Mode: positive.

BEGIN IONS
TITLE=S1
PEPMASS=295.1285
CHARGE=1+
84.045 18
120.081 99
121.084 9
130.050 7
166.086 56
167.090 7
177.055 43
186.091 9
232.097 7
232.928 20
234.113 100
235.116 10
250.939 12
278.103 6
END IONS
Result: Likely Glutamylphenylalanine, NC(CCC(=O)NC(Cc1ccccc1)C(=O)O)C(=O)O (C14H18N2O5, [M+H]+). Eluted at 1.5 min.
Structure candidates for C14H18N2O5 [M+H]+, most likely first: Glutamylphenylalanine, NC(CCC(=O)NC(Cc1ccccc1)C(=O)O)C(=O)O (72%); not listed (28%)
Fragment ions: 278.103 = C14H16NO5+ (loss of NH3); 234.113 = C13H16NO3+ (loss of CH3NO2); 232.097 = C13H14NO3+ (loss of CH5NO2); 186.091 = C12H12NO+; 177.055 = C10H9O3+; 166.086 = C9H12NO2+ (piece *NC(Cc1ccccc1)C(=O)O); 130.050 = C5H8NO3+ (piece *C(=O)CCC(N)C(=O)O); 120.081 = C8H10N+ phenylalanine immonium; 84.045 = C4H6NO+

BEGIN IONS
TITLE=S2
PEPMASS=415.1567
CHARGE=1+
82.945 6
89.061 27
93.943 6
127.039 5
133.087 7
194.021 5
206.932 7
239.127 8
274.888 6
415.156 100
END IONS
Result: By mass alone: 127.039 C6H7O3+, 89.061 C4H9O2+. Formula: undetermined. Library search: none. Eluted at 2.9 min.

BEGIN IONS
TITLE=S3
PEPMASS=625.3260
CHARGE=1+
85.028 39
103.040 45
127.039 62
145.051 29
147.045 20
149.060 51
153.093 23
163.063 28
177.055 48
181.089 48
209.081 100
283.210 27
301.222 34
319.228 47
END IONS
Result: Mass differences fit C12H20O10 to 301.222. By mass alone: 127.039 C6H7O3+, 85.028 C4H5O2+. Formula: undetermined. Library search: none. Eluted at 3.2 min.

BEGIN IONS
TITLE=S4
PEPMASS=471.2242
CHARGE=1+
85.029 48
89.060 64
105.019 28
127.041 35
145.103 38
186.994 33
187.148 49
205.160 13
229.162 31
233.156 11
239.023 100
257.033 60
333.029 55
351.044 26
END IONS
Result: Likely formula C23H34O10 ([M+H]+, ion C23H35O10+). Much of the strong signal is not assigned to this ion. Eluted at 3.3 min.

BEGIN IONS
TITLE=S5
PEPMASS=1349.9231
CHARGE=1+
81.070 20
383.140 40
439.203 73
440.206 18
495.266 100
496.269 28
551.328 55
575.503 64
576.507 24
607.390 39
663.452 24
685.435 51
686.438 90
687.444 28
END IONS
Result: By mass alone: 81.070 C6H9+. Formula: undetermined. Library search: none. Eluted at 6.0 min.

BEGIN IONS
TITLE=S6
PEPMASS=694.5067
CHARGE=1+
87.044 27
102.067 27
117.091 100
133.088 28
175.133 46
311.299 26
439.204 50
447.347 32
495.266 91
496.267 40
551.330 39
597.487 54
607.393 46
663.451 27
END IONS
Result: By mass alone: 87.044 C4H7O2+. Formula: undetermined. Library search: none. Eluted at 6.0 min.

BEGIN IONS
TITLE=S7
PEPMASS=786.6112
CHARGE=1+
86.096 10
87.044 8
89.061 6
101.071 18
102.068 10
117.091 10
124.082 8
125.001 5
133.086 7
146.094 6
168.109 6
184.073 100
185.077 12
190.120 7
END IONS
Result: By mass alone: 133.086 C6H13O3+, 117.091 C6H13O2+, 101.071 C4H9N2O+, 89.061 C4H9O2+, 87.044 C4H7O2+, 86.096 C5H12N+. Formula: undetermined. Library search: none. Eluted at 6.5 min.

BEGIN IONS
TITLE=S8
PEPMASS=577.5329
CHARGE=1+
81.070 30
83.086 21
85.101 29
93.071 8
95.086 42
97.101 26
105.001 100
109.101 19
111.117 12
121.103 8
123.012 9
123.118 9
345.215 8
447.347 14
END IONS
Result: Ion formula probably C36H69N2O3+. Another ion of the same compound would help confirm this. Eluted at 6.7 min.
Fragment ions: 111.117 = C8H15+; 109.101 = C8H13+; 97.101 = C7H13+; 95.086 = C7H11+; 93.071 = C7H9+; 85.101 = C6H13+; 83.086 = C6H11+; 81.070 = C6H9+

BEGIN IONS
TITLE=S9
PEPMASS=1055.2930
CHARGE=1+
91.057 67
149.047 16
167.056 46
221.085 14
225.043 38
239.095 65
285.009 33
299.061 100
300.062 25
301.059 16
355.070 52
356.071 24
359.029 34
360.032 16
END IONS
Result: Reads as siloxane background ion. Eluted at 6.8 min.

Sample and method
Organism or sample type: Zea mays
Mass spectrometer: Q-Exactive
Preparation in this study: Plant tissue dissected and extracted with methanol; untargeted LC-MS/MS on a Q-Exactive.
Material: corn plant tissue
Extract: methanol
Treatment: untreated control
Dataset: Corn-Bacillus Interaction V
Accession: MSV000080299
